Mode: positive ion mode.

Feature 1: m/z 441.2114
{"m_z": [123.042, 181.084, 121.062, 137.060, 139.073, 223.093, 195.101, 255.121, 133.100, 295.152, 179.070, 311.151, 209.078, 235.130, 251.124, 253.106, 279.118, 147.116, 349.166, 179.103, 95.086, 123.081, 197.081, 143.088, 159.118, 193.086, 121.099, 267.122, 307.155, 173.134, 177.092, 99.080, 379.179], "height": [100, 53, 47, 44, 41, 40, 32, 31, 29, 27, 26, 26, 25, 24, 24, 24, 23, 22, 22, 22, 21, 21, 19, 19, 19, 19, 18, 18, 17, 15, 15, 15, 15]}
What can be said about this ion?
Best ion formula, uncertain: C22H33O9+. Elutes at 7.5 min.

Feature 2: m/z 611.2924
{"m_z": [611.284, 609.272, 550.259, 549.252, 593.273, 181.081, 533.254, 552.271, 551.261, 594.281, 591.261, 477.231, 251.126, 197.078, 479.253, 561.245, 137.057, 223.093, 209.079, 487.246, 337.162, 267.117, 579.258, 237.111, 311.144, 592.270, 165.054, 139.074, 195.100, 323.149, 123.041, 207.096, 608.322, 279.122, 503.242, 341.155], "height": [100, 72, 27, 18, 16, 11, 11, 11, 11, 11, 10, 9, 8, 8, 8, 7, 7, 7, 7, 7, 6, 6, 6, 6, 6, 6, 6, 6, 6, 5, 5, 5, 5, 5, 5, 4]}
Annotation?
Best ion formula, uncertain: C35H39N4O6+. Elutes at 7.8 min.

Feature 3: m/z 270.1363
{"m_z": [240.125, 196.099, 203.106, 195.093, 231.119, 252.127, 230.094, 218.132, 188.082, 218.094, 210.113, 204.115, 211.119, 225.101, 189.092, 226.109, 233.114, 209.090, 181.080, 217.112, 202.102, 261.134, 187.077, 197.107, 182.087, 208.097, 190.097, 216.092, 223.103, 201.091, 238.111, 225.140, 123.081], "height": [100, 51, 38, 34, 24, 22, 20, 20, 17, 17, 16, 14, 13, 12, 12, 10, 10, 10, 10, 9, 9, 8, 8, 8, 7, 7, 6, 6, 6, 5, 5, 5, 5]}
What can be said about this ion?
Neutral losses: H2O to 252.127, CH2O to 240.125. Elutes at 7.9 min.

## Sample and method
Organism: Ceratotherium simum simum
MS platform: maXis
Preparation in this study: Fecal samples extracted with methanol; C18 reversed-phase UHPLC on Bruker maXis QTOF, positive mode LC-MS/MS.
This injection: method: C18 UHPLC, Bruker maXis QTOF, positive mode; material: feces; extract: methanol
Dataset: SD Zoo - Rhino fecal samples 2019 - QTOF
Tags: rhino, transition, fecal metabolome
